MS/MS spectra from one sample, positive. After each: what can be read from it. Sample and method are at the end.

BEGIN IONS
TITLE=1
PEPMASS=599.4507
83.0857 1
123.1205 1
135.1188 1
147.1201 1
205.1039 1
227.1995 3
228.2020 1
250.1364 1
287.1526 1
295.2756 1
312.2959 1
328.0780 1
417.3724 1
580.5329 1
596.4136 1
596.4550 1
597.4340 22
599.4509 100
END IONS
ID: Tentative composition C32H64NaO8+. Another ion of the same compound would help confirm this. Retention 461 s.

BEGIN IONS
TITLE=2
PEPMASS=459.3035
95.0499 5
147.1179 4 C11H15+
159.0229 5
235.0528 54 C12H12O3P+
236.0560 7
291.1148 30 C16H20O3P+ (C12H24 lost)
292.1206 4
311.2956 47
312.2976 8
347.1787 100 C20H28O3P+ (C8H16 lost)
348.1784 16
349.1998 3
403.2406 56 C24H36O3P+ (C4H8 lost)
404.2432 10
438.4332 4
439.4311 3
456.4524 3
459.3065 10 C28H44O3P+ (precursor)
END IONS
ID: Likely formula C28H43O3P ([M+H]+, ion C28H44O3P+). Confidence 0.86. Retention 456 s.
Ranked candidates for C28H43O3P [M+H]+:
0.49 bis(2,4-ditert-butylphenyl) hydrogen phosphite, CC(C)(C)c1ccc(OP(O)Oc2ccc(C(C)(C)C)cc2C(C)(C)C)c(C(C)(C)C)c1
0.03 bis(3,5-ditert-butylphenyl) hydrogen phosphite, CC(C)(C)c1cc(OP(O)Oc2cc(C(C)(C)C)cc(C(C)(C)C)c2)cc(C(C)(C)C)c1
0.03 bis(3,4-ditert-butylphenyl) hydrogen phosphite, CC(C)(C)c1ccc(OP(O)Oc2ccc(C(C)(C)C)c(C(C)(C)C)c2)cc1C(C)(C)C
0.45 none of these

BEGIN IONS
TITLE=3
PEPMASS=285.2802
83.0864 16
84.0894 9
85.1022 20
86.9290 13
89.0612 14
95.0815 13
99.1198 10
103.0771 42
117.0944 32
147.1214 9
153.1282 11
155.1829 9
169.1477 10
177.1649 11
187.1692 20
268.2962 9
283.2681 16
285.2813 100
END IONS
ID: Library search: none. Formula: undetermined. Retention 443 s.

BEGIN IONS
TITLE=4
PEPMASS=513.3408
89.0592 4 C4H9O2+
93.0682 1
95.0856 3 C7H11+
109.1025 1
111.1177 1 C8H15+
124.0804 1
133.0884 4
144.0762 2
177.1127 2 C8H17O4+
184.0760 1
256.2644 11
257.2634 2
283.2625 26 C18H35O2+
284.2696 3
285.2696 2
369.2251 2 C18H34NaO6+ (C8H16O2 lost)
511.3260 2
513.3389 100 C26H50NaO8+ (precursor)
END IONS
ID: Tentatively CCCCCCCCCCCCCCCC(=O)OCCOCCOCCOCCOCC(=O)O or a related isomer (C26H50O8, [M+Na]+). Another ion of the same compound would help confirm this. Confidence 0.61. Retention 360 s.

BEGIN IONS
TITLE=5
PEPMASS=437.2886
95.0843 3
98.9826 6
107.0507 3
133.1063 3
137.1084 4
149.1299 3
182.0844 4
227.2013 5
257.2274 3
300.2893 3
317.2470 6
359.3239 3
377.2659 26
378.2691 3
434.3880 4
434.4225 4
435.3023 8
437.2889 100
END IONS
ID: Tentative composition C23H42NaO6+. This scan alone may not settle the call. Retention 358 s.

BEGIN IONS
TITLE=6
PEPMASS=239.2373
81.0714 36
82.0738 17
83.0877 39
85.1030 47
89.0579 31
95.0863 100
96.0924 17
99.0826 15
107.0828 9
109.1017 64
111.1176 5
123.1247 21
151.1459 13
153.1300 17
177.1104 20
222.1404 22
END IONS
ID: Composition C16H31O+; not identified further. This scan alone may not settle the call. Much of the strong signal is not assigned to this ion. Retention 401 s.

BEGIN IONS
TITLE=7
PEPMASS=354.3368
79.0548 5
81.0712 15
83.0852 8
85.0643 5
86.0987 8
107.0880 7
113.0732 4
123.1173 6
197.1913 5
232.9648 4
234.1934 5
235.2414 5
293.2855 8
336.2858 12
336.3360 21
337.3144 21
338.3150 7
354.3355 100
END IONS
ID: Tentative composition C22H44NO2+. Retention 390 s.

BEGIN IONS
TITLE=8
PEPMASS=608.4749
171.1383 100 C10H19O2+
172.1427 8
199.1695 8 C12H23O2+
227.2009 97 C14H27O2+
228.2031 11
311.2954 12 C20H39O2+
312.2978 2
413.2496 2
608.4722 19 C32H66NO9+ (precursor)
END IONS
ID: Tentatively CCCCCCCCCCCC(=O)OCCOCCOCCOCCOCCOCCOC(=O)CCCCCCC or a related isomer (C32H62O9, [M+NH4]+). Confidence 0.64. Retention 427 s.
Ranked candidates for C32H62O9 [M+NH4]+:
0.64 CCCCCCCCCCCC(=O)OCCOCCOCCOCCOCCOCCOC(=O)CCCCCCC
0.09 CCCCCCCCCCCC(=O)OCCOCCOCCOCCOCCOCCOC(=O)C(CC)CCCC
0.27 none of these

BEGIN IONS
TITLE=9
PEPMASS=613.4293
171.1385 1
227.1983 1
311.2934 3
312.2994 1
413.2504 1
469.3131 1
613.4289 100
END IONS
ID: Composition C32H62NaO9+; not identified further. Another ion of the same compound would help confirm this. Retention 425 s.

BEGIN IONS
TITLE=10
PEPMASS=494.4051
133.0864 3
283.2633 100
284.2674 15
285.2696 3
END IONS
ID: Likely formula C26H52O7 ([M+NH4]+, ion C26H56NO7+). Much of the strong signal is not assigned to this ion. Retention 384 s.

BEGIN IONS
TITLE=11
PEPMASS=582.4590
89.0610 4
133.0875 4
283.2640 100 C18H35O2+
284.2674 16
565.4315 7 C30H61O9+ (NH3 lost)
582.4586 4 C30H64NO9+ (precursor)
END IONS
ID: [M+NH4]+ of C30H60O9; probably CCCCCCCCCCCCCCCC(=O)OCCOCCOCCOCCOCCOCCOCCO or a near isomer. Confidence 0.75. Retention 379 s.
Ranked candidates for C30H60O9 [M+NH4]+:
0.75 CCCCCCCCCCCCCCCC(=O)OCCOCCOCCOCCOCCOCCOCCO
0.25 none of these

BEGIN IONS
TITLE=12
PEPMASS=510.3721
83.0869 5
95.0851 5 C7H11+
105.0717 4
109.1020 8 C8H13+
119.0880 7
133.1005 10 C10H13+
135.1190 11
142.0266 100 C2H9NO4P+
147.1182 22
148.1192 4
149.1322 6 C11H17+
161.1337 8 C12H17+
162.1380 4
165.1621 4
175.1470 7
369.3528 80 C27H45+ (C2H8NO4P lost)
370.3541 14
510.3649 4
END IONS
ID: [M+H]+ of C29H52NO4P; probably CC(C)CCCC(C)C1CCC2C3CC=C4CC(OP(=O)(O)OCCN)CCC4(C)C3CCC12C or a near isomer. Confidence 0.75. Retention 389 s.
Ranked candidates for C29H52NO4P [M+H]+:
0.28 CC(C)CCCC(C)C1CCC2C3CC=C4CC(OP(=O)(O)OCCN)CCC4(C)C3CCC12C
0.72 none of these

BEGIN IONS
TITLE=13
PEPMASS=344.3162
81.0716 9
88.0749 24 C4H10NO+
90.0535 5
165.1236 4
193.0856 5
240.2207 6
252.2727 11
255.2655 4
265.2496 7
270.2838 8
282.2800 76 C18H36NO+ (C2H6O2 lost)
283.2842 10
300.2901 100 C18H38NO2+ (C2H4O lost)
301.2935 15
326.3083 11
333.8778 4
342.3604 7
344.3172 73 C20H42NO3+ (precursor)
END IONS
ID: Tentative composition C20H42NO3+. This scan alone may not settle the call. Confidence 0.88. Retention 360 s.

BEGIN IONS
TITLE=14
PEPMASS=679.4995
89.0602 4 C4H9O2+
133.0873 3
143.1066 3
171.1385 98 C10H19O2+
172.1417 9
199.1692 3
227.2008 100 C14H27O2+
228.2029 14
229.2117 2
255.2316 4
311.2946 62 C20H39O2+
312.2994 11
676.4507 3
677.4528 2
END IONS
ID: Tentatively CCCCCCCCCCCC(=O)OCCOCCOCCOCCOCCOCCOCCOCCOC(=O)CCCCCCC or a related isomer (C36H70O11, [M+H]+). Confidence 0.52. Retention 419 s.
Ranked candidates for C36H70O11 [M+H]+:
0.43 CCCCCCCCCCCC(=O)OCCOCCOCCOCCOCCOCCOCCOCCOC(=O)CCCCCCC
0.57 none of these

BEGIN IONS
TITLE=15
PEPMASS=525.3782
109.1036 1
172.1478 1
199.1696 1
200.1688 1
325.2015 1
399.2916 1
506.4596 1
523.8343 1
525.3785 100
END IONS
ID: Composition C28H54NaO7+; not identified further. Another ion of the same compound would help confirm this. Retention 439 s.

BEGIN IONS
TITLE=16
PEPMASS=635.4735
133.0872 2
171.1384 99 C10H19O2+
172.1413 12
199.1690 3
227.2012 100 C14H27O2+
228.2047 14
311.2947 17 C20H39O2+
312.2977 3
END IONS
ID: Tentatively CCCCCCCCCCCC(=O)OCCOCCOCCOCCOCCOCCOCCOC(=O)CCCCCCC or a related isomer (C34H66O10, [M+H]+). Confidence 0.69. Retention 423 s.
Ranked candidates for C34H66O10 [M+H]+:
0.69 CCCCCCCCCCCC(=O)OCCOCCOCCOCCOCCOCCOCCOC(=O)CCCCCCC
0.31 none of these

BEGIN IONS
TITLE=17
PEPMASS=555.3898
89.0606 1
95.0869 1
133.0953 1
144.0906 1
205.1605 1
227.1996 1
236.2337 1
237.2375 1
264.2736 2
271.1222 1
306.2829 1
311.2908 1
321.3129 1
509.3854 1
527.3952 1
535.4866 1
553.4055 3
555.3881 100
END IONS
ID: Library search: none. Formula: undetermined. Precursor loses CO to 527.3952, CH2O2 to 509.3854. Low-mass fragments fit 89.0606 C4H9O2+. Commonly read as 89.0606 (polyethylene glycol unit), though other structures fit. Retention 448 s.

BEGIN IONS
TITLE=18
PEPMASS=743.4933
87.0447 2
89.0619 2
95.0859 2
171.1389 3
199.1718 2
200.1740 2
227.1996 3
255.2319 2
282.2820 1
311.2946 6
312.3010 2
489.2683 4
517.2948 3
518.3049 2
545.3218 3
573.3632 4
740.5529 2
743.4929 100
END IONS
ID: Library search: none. Formula: undetermined. Low-mass fragments fit 171.1389 C10H19O2+, 95.0859 C7H11+, 87.0447 C4H7O2+. Retention 443 s.

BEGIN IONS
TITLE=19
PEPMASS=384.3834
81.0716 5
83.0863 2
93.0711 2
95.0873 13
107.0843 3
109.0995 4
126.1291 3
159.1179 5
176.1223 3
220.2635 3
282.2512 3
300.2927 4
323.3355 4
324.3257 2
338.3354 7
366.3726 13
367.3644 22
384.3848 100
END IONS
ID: Tentative composition C24H50NO2+. Retention 470 s.

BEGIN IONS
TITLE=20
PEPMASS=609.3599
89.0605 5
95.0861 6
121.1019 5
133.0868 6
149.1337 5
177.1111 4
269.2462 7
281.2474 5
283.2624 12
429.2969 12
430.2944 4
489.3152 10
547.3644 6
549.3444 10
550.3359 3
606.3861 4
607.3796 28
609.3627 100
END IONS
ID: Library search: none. Formula: undetermined. Precursor loses C6H12O6 to 429.2969. Low-mass fragments fit 133.0868 C6H13O3+, 121.1019 C9H13+, 95.0861 C7H11+, 89.0605 C4H9O2+. Commonly read as 133.0868 (polyethylene glycol unit), 89.0605 (polyethylene glycol unit), though other structures fit. Retention 356 s.

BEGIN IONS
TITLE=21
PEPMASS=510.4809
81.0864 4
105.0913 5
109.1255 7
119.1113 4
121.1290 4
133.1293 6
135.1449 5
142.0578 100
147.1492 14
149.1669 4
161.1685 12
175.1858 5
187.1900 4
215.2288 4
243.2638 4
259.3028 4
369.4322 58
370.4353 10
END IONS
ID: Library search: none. Formula: undetermined. Low-mass fragments fit 147.1492 C7H19N2O+, 105.0913 C5H13O2+. Retention 394 s.

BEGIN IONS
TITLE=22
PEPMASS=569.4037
171.1382 1 C10H19O2+
266.2551 1
311.2942 2 C20H39O2+
369.2253 1 C18H34NaO6+
569.4026 100 C30H58NaO8+ (precursor)
END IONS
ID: Tentatively CCCCCCCCCCCC(=O)OCCOCCOCCOCCOCCOC(=O)CCCCCCC or a related isomer (C30H58O8, [M+Na]+). Another ion of the same compound would help confirm this. Confidence 0.64. Retention 432 s.

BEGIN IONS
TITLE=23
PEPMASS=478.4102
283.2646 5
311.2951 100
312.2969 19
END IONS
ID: Composition C26H56NO6+; not identified further. Much of the strong signal is not assigned to this ion. Retention 431 s.

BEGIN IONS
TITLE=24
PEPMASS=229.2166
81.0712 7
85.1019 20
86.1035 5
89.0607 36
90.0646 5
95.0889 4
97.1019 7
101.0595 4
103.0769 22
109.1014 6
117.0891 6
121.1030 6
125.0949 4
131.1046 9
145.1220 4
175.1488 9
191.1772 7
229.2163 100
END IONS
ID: Composition C14H29O2+; not identified further. This scan alone may not settle the call. Retention 355 s.

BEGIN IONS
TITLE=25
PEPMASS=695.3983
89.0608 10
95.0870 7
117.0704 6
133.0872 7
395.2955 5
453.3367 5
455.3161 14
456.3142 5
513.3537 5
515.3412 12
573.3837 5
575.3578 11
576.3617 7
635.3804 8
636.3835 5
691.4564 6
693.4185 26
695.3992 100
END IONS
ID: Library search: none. Formula: undetermined. Low-mass fragments fit 117.0704 C9H9+. Retention 357 s.

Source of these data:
Organism: Homo sapiens
Acquired on: maXis
Preparation in this study: Fecal samples extracted with ethanol; C18 reversed-phase UPLC on a Bruker maXis Impact, positive-mode LC-MS/MS.
Study design: Fecal samples from American Gut Project participants, a subset chosen for high or low plant consumption.
Material: feces
Extract: ethanol
Method: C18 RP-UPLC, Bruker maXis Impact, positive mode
Title: AGP high/low plant consumption subset
Tags: fecal, human
